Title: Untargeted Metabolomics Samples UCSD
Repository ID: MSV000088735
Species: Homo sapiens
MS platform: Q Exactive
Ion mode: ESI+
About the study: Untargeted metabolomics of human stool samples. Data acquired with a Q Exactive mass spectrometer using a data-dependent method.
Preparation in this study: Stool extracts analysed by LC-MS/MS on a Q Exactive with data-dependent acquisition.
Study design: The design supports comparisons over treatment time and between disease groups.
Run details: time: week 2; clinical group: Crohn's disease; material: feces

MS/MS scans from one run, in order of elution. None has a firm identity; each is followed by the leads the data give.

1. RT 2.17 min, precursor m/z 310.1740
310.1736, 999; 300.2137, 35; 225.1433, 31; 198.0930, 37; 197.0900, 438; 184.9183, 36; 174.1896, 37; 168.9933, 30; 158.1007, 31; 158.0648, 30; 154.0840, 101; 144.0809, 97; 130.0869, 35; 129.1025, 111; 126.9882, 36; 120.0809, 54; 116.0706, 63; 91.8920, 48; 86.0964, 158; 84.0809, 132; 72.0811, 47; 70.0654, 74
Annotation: Ion C13H25N3NaO4+, likely [M+Na]+ of C13H25N3O4; structure open. A better scan would help confirm this.
Assigned peaks: 70.0654 C4H8N+; 72.0811 C4H10N+; 84.0809 C5H10N+; 86.0964 C5H12N+; 116.0706 C5H10NO2+; 120.0809 C8H10N+; 129.1025 C6H13N2O+; 130.0869 C6H12NO2+; 144.0809 C10H10N+; 154.0840 C6H13NNaO2+; 197.0900 C7H14N2NaO3+; 310.1736 precursor

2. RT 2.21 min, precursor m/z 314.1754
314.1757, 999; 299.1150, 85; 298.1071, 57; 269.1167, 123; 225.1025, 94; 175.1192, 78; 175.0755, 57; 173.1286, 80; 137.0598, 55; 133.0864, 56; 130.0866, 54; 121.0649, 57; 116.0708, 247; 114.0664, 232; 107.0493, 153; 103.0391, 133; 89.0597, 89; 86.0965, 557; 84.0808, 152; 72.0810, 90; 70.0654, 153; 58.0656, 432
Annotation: Ion formula probably C19H24NO3+.
Assigned peaks: 58.0656 C3H8N+; 70.0654 C4H8N+; 72.0810 C4H10N+; 84.0808 C5H10N+; 86.0965 C5H12N+; 103.0391 C4H7O3+; 107.0493 C7H7O+; 116.0708 C5H10NO2+; 121.0649 C8H9O+; 130.0866 C6H12NO2+; 137.0598 C8H9O2+; 175.0755 C11H11O2+; 269.1167 C17H17O3+; 314.1757 precursor

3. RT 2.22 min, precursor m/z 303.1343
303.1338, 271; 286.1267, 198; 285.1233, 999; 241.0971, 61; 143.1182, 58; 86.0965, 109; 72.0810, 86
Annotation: [M+H]+ of C16H18N2O4; best candidate, uncertain: Aspergillspin B, OCC(O)C(O)CC(O)c1nccc2c1[nH]c1ccccc12.
Assigned peaks: 72.0810 C4H10N+; 86.0965 C5H12N+; 241.0971 C14H13N2O2+; 285.1233 C16H17N2O3+; 303.1338 precursor
Candidates for C16H18N2O4 [M+H]+, with the chance of each: Aspergillspin B, OCC(O)C(O)CC(O)c1nccc2c1[nH]c1ccccc12, p=0.59; not listed, p=0.41

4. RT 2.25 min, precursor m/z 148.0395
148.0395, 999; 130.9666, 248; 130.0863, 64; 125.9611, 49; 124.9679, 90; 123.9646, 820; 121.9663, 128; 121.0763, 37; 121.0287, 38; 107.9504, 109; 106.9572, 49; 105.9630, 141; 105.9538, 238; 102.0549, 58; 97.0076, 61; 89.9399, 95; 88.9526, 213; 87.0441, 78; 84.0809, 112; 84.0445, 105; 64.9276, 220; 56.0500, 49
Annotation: Ion formula probably C8H6NO2+. This spectrum alone may not be enough to confirm it. Much of the strong signal is not assigned to this ion.

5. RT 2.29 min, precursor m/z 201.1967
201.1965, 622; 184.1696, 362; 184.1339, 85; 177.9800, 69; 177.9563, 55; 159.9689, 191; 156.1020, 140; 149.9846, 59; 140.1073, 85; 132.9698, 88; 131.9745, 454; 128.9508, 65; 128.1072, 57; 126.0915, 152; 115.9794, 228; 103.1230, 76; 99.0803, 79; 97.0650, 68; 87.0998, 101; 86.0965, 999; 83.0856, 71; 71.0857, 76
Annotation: Ion C11H25N2O+, likely [M+H]+ of C11H24N2O; structure open. A better scan would help confirm this.
Assigned peaks: 71.0857 C5H11+; 83.0856 C6H11+; 86.0965 C5H12N+; 97.0650 C6H9O+; 99.0803 C6H11O+; 103.1230 C5H15N2+; 128.1072 C7H14NO+; 184.1696 C11H22NO+; 201.1965 precursor
Candidates for C11H24N2O [M+H]+, with the chance of each: N-(5-aminopentyl)-4-methylpentanamide, CC(C)CCC(=O)NCCCCCN (in silico), p=0.10; N-(5-aminopentyl)hexanamide, CCCCCC(=O)NCCCCCN (in silico), p=0.04; not listed, p=0.86

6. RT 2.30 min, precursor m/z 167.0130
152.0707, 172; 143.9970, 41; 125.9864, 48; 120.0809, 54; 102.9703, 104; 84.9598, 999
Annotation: Reads as inorganic or metal-containing ion.

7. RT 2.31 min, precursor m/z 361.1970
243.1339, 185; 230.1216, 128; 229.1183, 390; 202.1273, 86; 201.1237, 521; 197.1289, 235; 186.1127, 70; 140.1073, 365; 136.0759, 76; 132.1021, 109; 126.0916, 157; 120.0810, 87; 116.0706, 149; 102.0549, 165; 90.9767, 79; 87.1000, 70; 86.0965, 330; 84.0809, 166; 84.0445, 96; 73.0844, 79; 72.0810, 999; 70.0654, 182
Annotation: Ion formula probably C16H29N2O7+.
Assigned peaks: 70.0654 C4H8N+; 72.0810 C4H10N+; 84.0445 C4H6NO+; 84.0809 C5H10N+; 86.0965 C5H12N+; 102.0549 C4H8NO2+; 116.0706 C5H10NO2+; 120.0810 C8H10N+; 126.0916 C7H12NO+; 132.1021 C6H14NO2+; 136.0759 C8H10NO+; 140.1073 C8H14NO+; 186.1127 C9H16NO3+; 197.1289 C10H17N2O2+; 201.1237 C9H17N2O3+; 229.1183 C10H17N2O4+; 243.1339 C11H19N2O4+
Candidates for C16H28N2O7 [M+H]+, with the chance of each: COC(=O)CCC(NC(=O)OC(C)(C)C)C(=O)NC(C(=O)O)C(C)C (in silico), p=0.10; not listed, p=0.90

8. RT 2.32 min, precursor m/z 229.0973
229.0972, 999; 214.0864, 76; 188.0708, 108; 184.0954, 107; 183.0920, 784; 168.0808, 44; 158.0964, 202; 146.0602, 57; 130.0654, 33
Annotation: [M+H]+ of C13H12N2O2; best candidate, uncertain: CC1=NC(C(=O)O)Cc2c1[nH]c1ccccc21.
Assigned peaks: 130.0654 C9H8N+; 146.0602 C9H8NO+; 158.0964 C11H12N+; 168.0808 C12H10N+; 183.0920 C12H11N2+; 188.0708 C11H10NO2+; 229.0972 precursor
Candidates for C13H12N2O2 [M+H]+, with the chance of each: CC1=NC(C(=O)O)Cc2c1[nH]c1ccccc21, p=0.56; not listed, p=0.44

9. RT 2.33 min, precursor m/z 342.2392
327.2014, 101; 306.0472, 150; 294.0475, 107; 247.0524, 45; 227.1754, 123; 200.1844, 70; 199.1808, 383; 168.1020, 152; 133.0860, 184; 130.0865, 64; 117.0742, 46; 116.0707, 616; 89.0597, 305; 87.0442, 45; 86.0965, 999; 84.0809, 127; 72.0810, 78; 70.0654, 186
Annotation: [M+H]+ of C17H31N3O4; a weak lead is Leu-Ile-Pro, CCC(C)C(NC(=O)C(N)CC(C)C)C(=O)N1CCCC1C(=O)O or something close to it.
Assigned peaks: 70.0654 C4H8N+; 72.0810 C4H10N+; 84.0809 C5H10N+; 86.0965 C5H12N+; 87.0442 C4H7O2+; 116.0707 C5H10NO2+; 130.0865 C6H12NO2+; 168.1020 C9H14NO2+; 199.1808 C11H23N2O+; 227.1754 C12H23N2O2+
Candidates for C17H31N3O4 [M+H]+, with the chance of each: Ile-Ile-Pro, CCC(C)C(N)C(=O)NC(C(=O)N1CCCC1C(=O)O)C(C)CC, p=0.06; Ile-Leu-Pro, CCC(C)C(N)C(=O)NC(CC(C)C)C(=O)N1CCCC1C(=O)O, p=0.03; Leu-Ile-Pro, CCC(C)C(NC(=O)C(N)CC(C)C)C(=O)N1CCCC1C(=O)O, p=0.03; not listed, p=0.88

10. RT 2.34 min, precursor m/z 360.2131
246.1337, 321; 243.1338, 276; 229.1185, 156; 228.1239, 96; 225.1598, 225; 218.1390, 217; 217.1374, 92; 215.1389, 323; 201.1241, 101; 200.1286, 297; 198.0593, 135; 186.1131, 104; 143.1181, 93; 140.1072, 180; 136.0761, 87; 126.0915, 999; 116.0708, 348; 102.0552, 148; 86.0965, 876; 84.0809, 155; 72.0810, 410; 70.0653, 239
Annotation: Ion formula probably C16H30N3O6+.
Assigned peaks: 70.0653 C4H8N+; 72.0810 C4H10N+; 84.0809 C5H10N+; 86.0965 C5H12N+; 102.0552 C4H8NO2+; 116.0708 C5H10NO2+; 126.0915 C7H12NO+; 136.0761 C8H10NO+; 140.1072 C8H14NO+; 143.1181 C7H15N2O+; 186.1131 C9H16NO3+; 200.1286 C10H18NO3+; 201.1241 C9H17N2O3+; 215.1389 C10H19N2O3+; 218.1390 C10H20NO4+; 225.1598 C12H21N2O2+; 228.1239 C11H18NO4+; 229.1185 C10H17N2O4+; 243.1338 C11H19N2O4+; 246.1337 C11H20NO5+
Candidates for C16H29N3O6 [M+H]+, with the chance of each: Leu-Glu-Val, CC(C)CC(N)C(=O)NC(CCC(=O)O)C(=O)NC(C(=O)O)C(C)C, p=0.14; Ile-Glu-Val, CCC(C)C(N)C(=O)NC(CCC(=O)O)C(=O)NC(C(=O)O)C(C)C, p=0.11; Glu-Ile-Val, CCC(C)C(NC(=O)C(N)CCC(=O)O)C(=O)NC(C(=O)O)C(C)C, p=0.06; Val-Glu-Ile, CCC(C)C(NC(=O)C(CCC(=O)O)NC(=O)C(N)C(C)C)C(=O)O, p=0.05; not listed, p=0.64

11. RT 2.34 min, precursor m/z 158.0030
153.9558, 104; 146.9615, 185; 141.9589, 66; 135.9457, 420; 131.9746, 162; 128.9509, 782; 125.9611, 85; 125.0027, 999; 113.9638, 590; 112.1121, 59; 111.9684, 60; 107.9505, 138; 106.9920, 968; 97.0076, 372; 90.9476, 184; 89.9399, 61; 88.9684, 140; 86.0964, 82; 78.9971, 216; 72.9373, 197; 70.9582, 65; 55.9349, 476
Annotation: Probably not a sample metabolite as such: iron adduct ion, FeC5H10O2+. A better scan would help confirm this.

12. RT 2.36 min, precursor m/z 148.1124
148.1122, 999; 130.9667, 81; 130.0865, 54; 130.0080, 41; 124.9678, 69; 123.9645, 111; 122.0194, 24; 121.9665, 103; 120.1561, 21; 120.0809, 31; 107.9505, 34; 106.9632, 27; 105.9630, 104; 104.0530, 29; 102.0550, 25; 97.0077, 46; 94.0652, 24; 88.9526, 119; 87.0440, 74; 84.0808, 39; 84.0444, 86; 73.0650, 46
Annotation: Ion formula probably C10H14N+. Another ion of the same compound would help confirm this.

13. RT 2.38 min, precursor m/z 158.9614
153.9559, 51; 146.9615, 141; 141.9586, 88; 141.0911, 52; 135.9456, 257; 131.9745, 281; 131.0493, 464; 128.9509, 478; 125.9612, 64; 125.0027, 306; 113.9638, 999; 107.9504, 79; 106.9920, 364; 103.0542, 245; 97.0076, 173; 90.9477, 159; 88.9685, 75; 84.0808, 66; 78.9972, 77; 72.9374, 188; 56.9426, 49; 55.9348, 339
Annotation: Reads as inorganic or metal-containing ion.

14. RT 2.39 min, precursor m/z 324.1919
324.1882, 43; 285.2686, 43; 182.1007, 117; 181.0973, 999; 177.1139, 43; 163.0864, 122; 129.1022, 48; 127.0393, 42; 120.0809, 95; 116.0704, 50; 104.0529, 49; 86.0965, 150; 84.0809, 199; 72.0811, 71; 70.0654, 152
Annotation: Ion C16H26N3O4+, likely [M+H]+ of C16H25N3O4; structure open. Likely class: Carboxylic acids and derivatives. A better scan would help confirm this.
Assigned peaks: 70.0654 C4H8N+; 72.0811 C4H10N+; 84.0809 C5H10N+; 86.0965 C5H12N+; 116.0704 C5H10NO2+; 120.0809 C8H10N+; 127.0393 C6H7O3+; 129.1022 C6H13N2O+; 163.0864 C9H11N2O+; 181.0973 C9H13N2O2+; 324.1882 precursor

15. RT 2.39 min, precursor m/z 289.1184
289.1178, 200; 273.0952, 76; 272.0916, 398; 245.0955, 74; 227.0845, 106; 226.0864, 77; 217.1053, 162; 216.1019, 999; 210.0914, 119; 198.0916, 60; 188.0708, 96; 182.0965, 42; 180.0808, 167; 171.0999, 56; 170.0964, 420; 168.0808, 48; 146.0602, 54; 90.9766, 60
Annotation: [M+H]+ of C15H16N2O4; best candidate, uncertain: O=C(O)CCC1NC(C(=O)O)Cc2c1[nH]c1ccccc21.
Assigned peaks: 146.0602 C9H8NO+; 168.0808 C12H10N+; 170.0964 C12H12N+; 180.0808 C13H10N+; 182.0965 C13H12N+; 188.0708 C11H10NO2+; 198.0916 C13H12NO+; 210.0914 C14H12NO+; 216.1019 C13H14NO2+; 226.0864 C14H12NO2+; 272.0916 C15H14NO4+; 289.1178 precursor
Candidates for C15H16N2O4 [M+H]+, with the chance of each: O=C(O)CCC1NC(C(=O)O)Cc2c1[nH]c1ccccc21, p=0.57; O=C(O)CCC1(C(=O)O)NCCc2c1[nH]c1ccccc21, p=0.04; not listed, p=0.39

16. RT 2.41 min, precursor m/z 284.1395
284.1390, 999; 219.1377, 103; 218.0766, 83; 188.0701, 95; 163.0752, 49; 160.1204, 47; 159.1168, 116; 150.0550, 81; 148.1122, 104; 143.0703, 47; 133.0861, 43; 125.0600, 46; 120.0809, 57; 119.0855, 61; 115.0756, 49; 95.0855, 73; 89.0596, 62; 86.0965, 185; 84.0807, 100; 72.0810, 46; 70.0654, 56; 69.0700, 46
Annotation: Ion formula probably C16H18N3O2+. Another ion of the same compound would help confirm this.
Assigned peaks: 69.0700 C5H9+; 70.0654 C4H8N+; 72.0810 C4H10N+; 84.0807 C5H10N+; 86.0965 C5H12N+; 95.0855 C7H11+; 115.0756 C6H11O2+; 119.0855 C9H11+; 120.0809 C8H10N+; 125.0600 C7H9O2+; 148.1122 C10H14N+; 150.0550 C8H8NO2+; 159.1168 C12H15+; 163.0752 C10H11O2+; 188.0701 C11H10NO2+; 284.1390 precursor

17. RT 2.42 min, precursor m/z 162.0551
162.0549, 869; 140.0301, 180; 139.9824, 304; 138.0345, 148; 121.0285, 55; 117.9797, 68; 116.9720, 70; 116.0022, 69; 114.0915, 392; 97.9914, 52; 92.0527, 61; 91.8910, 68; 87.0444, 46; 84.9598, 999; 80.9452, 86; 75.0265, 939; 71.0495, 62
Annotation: Ion formula probably C9H8NO2+. A better scan would help confirm this. Much of the strong signal is not assigned to this ion.

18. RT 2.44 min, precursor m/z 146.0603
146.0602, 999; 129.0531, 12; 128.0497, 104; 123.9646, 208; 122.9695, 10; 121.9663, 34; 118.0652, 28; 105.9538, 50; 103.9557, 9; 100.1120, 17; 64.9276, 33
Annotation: Ion formula probably C9H8NO+.

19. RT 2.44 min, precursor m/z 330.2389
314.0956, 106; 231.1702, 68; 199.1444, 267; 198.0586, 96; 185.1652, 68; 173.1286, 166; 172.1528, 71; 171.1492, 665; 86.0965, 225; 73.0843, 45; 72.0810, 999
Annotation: Ion C16H32N3O4+, likely [M+H]+ of C16H31N3O4; structure open.
Assigned peaks: 72.0810 C4H10N+; 86.0965 C5H12N+; 171.1492 C9H19N2O+; 173.1286 C8H17N2O2+; 185.1652 C10H21N2O+; 199.1444 C10H19N2O2+; 231.1702 C11H23N2O3+
Candidates for C16H31N3O4 [M+H]+, with the chance of each: Val-Val-Leu, CC(C)CC(NC(=O)C(NC(=O)C(N)C(C)C)C(C)C)C(=O)O, p=0.29; Val-Val-Ile, CCC(C)C(NC(=O)C(NC(=O)C(N)C(C)C)C(C)C)C(=O)O, p=0.18; not listed, p=0.53

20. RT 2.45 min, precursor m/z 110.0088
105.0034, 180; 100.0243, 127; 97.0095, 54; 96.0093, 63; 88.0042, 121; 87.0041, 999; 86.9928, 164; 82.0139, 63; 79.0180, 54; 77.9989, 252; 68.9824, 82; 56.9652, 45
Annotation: Probably not a sample metabolite as such: magnesium adduct ion, MgC3H4NO2+.

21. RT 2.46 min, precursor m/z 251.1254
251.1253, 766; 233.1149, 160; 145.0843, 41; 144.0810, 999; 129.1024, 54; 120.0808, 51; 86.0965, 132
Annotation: Precursor loses H2O to 233.1149. Low-mass fragments fit 144.0810 C10H10N+, 129.1024 C6H13N2O+, 120.0808 C8H10N+, 86.0965 C5H12N+.

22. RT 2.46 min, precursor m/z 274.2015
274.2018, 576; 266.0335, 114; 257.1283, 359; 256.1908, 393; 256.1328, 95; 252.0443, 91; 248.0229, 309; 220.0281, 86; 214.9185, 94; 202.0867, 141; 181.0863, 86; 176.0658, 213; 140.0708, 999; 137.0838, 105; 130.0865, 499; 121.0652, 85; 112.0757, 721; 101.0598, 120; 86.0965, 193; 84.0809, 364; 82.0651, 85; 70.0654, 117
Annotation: Ion C14H28NO4+, likely [M+H]+ of C14H27NO4; structure open.
Assigned peaks: 70.0654 C4H8N+; 82.0651 C5H8N+; 84.0809 C5H10N+; 86.0965 C5H12N+; 101.0598 C5H9O2+; 112.0757 C6H10NO+; 121.0652 C8H9O+; 130.0865 C6H12NO2+; 137.0838 C8H11NO+•; 140.0708 C7H10NO2+; 256.1908 C14H26NO3+; 274.2018 precursor
